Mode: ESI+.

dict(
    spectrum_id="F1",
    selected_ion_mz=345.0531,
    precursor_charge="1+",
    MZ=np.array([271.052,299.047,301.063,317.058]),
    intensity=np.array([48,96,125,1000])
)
Mass differences fit CO to 317.058, CO2 to 301.063. RT 148 s.

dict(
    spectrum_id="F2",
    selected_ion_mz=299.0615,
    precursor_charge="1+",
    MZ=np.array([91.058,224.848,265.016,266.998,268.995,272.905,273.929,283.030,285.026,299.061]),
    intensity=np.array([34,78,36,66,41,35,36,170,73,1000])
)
Reads as metal adduct ion. Estimated probability 0.52. RT 58 s.

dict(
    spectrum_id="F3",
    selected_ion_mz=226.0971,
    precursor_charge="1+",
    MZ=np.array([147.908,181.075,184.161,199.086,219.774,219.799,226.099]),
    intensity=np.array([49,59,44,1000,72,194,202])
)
Likely formula C13H11N3O ([M+H]+, ion C13H12N3O+). This scan alone may not settle the call. Estimated probability 0.90. RT 147 s.
Annotated peaks: 199.086 C12H11N2O+ | 226.099 C13H12N3O+ (precursor)
Structure candidates for C13H11N3O [M+H]+, most likely first: 1-methyl-9H-pyrido[3,4-b]indole-3-carboxamide, Cc1nc(C(N)=O)cc2c1[nH]c1ccccc12: 0.37 | other: 0.63

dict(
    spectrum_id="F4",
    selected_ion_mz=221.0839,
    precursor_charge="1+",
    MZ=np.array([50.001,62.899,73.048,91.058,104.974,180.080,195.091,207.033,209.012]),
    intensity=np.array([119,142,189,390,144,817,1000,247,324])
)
Reads as metal adduct ion. This scan alone may not settle the call. Estimated probability 0.95. RT 79 s.

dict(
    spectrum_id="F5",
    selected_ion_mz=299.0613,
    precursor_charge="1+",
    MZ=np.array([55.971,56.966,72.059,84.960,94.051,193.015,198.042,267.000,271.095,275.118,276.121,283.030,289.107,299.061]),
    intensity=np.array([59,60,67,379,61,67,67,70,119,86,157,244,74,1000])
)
Reads as metal adduct ion. This scan alone may not settle the call. Estimated probability 0.73. RT 97 s.

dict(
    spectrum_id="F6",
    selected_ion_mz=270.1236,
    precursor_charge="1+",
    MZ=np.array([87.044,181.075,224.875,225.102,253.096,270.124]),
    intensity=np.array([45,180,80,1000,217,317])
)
Likely formula C15H15N3O2 ([M+H]+, ion C15H16N3O2+). Estimated probability 0.78. RT 136 s.
Annotated peaks: 87.044 C4H7O2+ | 181.075 C12H9N2+ | 225.102 C14H13N2O+ | 253.096 C15H13N2O2+ | 270.124 C15H16N3O2+ (precursor)

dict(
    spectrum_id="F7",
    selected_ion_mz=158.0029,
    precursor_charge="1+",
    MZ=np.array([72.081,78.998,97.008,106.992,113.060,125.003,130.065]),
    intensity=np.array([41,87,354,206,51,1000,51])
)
Unassigned. RT 118 s.

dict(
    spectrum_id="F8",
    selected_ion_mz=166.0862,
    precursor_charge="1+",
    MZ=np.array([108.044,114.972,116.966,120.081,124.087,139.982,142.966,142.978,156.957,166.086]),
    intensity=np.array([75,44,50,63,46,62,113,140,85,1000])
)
The ion is C9H12NO2+. RT 74 s.

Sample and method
Organism: Bacillus subtilis
MS platform: Q Exactive HF
Study design: Bacillus subtilis and Escherichia coli cultures were exposed to a pool of four xenobiotics (sulfamethoxazole, sulfadimethoxine, cyproconazole, asulam) to look for biotransformation products. Samples were taken over a time course, with a control run at each time point.
Preparation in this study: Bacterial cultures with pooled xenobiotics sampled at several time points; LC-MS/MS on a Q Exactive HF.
Sample: method: Q Exactive HF; time: time point 3
Study: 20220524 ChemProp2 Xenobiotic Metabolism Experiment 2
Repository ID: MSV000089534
